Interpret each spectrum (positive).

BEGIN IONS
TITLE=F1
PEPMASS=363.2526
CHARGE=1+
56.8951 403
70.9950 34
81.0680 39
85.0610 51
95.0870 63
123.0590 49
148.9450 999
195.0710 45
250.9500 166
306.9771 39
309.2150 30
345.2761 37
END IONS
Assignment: The ion is C22H35O4+. This scan alone may not settle the call. Some main peaks are unassigned, so the spectrum may be mixed. tR 1931 s.

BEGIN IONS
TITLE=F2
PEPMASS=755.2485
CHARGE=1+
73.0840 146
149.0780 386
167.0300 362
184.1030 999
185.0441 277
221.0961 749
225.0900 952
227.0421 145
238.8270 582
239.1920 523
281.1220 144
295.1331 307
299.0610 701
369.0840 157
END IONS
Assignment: Likely siloxane background ion. This scan alone may not settle the call. tR 1931 s.

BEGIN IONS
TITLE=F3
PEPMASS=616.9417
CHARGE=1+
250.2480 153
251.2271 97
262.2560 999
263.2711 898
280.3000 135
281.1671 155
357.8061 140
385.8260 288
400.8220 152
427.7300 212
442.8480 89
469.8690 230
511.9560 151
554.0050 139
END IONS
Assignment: Likely inorganic or metal-containing ion. This scan alone may not settle the call. tR 1931 s.

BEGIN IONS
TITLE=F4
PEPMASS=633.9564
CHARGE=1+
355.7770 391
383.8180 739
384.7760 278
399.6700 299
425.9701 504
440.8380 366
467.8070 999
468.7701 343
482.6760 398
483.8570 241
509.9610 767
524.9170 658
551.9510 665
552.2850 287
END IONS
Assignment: Likely inorganic or metal-containing ion. tR 1931 s.

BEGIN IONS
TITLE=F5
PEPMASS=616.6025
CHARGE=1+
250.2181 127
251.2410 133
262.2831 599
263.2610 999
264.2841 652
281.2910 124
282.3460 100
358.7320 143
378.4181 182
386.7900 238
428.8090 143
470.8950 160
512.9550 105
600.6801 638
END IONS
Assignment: The ion is C41H78NO2+. This scan alone may not settle the call. Some main peaks are unassigned, so the spectrum may be mixed. tR 1931 s.

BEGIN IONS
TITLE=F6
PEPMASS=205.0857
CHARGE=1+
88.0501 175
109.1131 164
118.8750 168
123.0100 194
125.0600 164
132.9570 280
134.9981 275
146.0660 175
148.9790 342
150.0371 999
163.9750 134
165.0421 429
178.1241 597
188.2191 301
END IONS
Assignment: No formula scored well. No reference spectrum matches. tR 1932 s.

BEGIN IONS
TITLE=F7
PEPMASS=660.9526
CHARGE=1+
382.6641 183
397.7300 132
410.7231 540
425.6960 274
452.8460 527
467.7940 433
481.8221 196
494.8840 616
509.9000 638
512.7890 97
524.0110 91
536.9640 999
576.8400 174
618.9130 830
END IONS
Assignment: Likely inorganic or metal-containing ion. tR 1932 s.

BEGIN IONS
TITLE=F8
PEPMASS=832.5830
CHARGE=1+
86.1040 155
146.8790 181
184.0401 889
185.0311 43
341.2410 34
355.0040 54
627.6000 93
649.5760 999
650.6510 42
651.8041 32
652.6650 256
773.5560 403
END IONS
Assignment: Tentative composition C48H83NO8P+. This scan alone may not settle the call. tR 1932 s.

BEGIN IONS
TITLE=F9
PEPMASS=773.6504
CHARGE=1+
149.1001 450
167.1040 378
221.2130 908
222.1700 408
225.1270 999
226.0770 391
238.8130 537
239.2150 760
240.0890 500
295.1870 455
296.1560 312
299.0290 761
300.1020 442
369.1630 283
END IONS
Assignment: Tentative composition C44H90N2O6P+. This scan alone may not settle the call. tR 1933 s.

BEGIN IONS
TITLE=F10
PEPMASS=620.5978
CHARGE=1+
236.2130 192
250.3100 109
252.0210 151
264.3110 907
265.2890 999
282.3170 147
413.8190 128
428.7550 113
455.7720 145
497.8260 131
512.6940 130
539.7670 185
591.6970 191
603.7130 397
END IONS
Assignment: Tentative composition C40H78NO3+. Some main peaks are unassigned, so the spectrum may be mixed. tR 1933 s.

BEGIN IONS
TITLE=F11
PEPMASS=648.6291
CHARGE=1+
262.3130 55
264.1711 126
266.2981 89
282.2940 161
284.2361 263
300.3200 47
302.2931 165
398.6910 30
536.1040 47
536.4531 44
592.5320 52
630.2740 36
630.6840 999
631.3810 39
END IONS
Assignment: Tentative composition C42H82NO3+. This scan alone may not settle the call. tR 1933 s.

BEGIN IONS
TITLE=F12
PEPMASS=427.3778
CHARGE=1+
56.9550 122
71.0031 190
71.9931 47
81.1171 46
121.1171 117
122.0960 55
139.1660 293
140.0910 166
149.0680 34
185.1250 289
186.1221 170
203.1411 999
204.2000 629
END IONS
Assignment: The ion is C26H51O4+. This scan alone may not settle the call. Some main peaks are unassigned, so the spectrum may be mixed. tR 1933 s.

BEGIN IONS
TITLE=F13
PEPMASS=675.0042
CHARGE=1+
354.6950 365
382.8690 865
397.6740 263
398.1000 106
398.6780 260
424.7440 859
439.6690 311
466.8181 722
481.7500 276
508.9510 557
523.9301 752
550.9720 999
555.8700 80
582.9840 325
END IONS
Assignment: Likely inorganic or metal-containing ion. tR 1933 s.

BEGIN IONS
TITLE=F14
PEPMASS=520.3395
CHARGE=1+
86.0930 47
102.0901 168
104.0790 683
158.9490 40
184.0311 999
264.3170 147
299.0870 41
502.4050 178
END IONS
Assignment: Likely formula C26H50NO7P ([M+H]+, ion C26H51NO7P+). Likely class: Glycerophospholipids. This scan alone may not settle the call. tR 1933 s.
Annotated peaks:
- m/z 102.0901 C5H12NO+

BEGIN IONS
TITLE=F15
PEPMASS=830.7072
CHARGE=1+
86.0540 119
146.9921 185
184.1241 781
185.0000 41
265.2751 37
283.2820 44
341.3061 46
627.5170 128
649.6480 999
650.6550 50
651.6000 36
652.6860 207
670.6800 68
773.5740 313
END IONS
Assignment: The ion is C48H96NO9+. Likely class: Fatty Acyls. This scan alone may not settle the call. tR 1933 s.
Annotated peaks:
- m/z 146.9921 C4H3O6+
- m/z 184.1241 C14H16+•
- m/z 627.5170 C37H71O7+
- m/z 649.6480 C43H85O3+ (loss of C5H11NO6)
- m/z 652.6860 C47H88+•

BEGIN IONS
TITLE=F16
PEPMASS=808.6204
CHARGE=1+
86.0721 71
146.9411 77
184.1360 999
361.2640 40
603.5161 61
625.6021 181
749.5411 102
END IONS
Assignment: Tentative composition C47H87NO7P+. tR 1934 s.

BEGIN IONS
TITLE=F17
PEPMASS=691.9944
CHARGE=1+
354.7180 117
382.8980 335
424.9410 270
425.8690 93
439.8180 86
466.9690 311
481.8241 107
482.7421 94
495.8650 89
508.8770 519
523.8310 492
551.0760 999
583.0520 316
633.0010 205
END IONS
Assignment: Likely inorganic or metal-containing ion. tR 1934 s.

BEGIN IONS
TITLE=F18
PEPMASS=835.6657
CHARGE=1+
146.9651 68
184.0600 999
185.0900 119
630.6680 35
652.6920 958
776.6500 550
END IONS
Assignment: The ion is C47H93N2NaO6P+. This scan alone may not settle the call. tR 1934 s.

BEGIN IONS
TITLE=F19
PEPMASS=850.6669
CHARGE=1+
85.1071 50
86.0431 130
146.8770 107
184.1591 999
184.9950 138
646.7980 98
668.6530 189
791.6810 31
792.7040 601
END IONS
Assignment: Tentative composition C50H93NO7P+. This scan alone may not settle the call. Some main peaks are unassigned, so the spectrum may be mixed. tR 1935 s.

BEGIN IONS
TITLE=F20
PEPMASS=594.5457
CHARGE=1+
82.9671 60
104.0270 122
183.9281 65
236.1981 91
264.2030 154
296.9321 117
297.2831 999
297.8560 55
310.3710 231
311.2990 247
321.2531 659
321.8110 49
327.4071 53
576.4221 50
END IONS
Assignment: Tentative composition C37H72NO4+. Another ion of the same compound would help confirm this. Some main peaks are unassigned, so the spectrum may be mixed. tR 1935 s.

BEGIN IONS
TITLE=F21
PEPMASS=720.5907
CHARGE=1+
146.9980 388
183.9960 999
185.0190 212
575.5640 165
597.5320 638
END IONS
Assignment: Tentative composition C40H83NO7P+. This scan alone may not settle the call. tR 1935 s.

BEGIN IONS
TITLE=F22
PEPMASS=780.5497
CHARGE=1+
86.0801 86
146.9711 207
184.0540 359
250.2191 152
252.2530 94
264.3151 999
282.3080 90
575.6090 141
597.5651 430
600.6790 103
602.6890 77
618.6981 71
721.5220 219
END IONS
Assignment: Tentative composition C42H80NNaO8P+. This scan alone may not settle the call. tR 1935 s.

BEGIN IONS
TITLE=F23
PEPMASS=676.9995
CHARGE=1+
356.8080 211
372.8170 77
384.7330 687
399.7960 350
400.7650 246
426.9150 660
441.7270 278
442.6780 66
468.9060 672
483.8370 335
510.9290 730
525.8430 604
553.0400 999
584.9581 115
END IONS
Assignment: Likely inorganic or metal-containing ion. tR 1936 s.

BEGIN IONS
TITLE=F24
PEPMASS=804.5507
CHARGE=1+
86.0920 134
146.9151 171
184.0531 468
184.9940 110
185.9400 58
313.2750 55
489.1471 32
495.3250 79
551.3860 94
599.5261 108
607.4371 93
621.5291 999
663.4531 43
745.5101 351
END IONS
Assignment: Tentative composition C44H80NNaO8P+. tR 1936 s.

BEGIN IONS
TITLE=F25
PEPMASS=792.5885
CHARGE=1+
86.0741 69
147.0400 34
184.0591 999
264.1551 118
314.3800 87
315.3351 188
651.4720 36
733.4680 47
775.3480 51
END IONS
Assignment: A weak lead: PC 38:4, C46H84NO8P, [M+H-H2O]+. This scan alone may not settle the call. tR 1936 s.
Annotated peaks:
- m/z 184.0591 C8H10NO4+

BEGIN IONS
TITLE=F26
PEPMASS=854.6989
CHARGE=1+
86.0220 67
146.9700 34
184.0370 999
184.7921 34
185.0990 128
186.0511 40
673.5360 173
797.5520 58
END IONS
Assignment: A weak lead: PC O-42:3, C50H96NO7P, [M+H]+. This scan alone may not settle the call. tR 1936 s.
Annotated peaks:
- m/z 184.0370 C4H11NO5P+

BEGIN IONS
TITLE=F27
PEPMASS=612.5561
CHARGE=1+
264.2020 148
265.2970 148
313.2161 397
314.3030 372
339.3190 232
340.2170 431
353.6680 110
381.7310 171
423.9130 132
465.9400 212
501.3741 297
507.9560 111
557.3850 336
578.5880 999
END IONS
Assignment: Tentative composition C37H74NO5+. Some main peaks are unassigned, so the spectrum may be mixed. tR 1936 s.

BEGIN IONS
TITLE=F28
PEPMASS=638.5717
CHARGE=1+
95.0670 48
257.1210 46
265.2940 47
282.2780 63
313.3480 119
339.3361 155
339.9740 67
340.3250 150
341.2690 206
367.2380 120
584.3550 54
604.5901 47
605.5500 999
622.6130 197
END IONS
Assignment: Tentative composition C39H76NO5+. tR 1936 s.

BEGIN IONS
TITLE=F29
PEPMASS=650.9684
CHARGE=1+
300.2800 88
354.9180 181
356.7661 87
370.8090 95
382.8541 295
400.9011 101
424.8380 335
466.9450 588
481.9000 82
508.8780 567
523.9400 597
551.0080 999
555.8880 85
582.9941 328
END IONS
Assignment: Likely inorganic or metal-containing ion. tR 1938 s.

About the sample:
Organism: Homo sapiens
Acquired on: Orbitrap Eclipse
Method: MS/MS in quadrupole linear ion trap
Material: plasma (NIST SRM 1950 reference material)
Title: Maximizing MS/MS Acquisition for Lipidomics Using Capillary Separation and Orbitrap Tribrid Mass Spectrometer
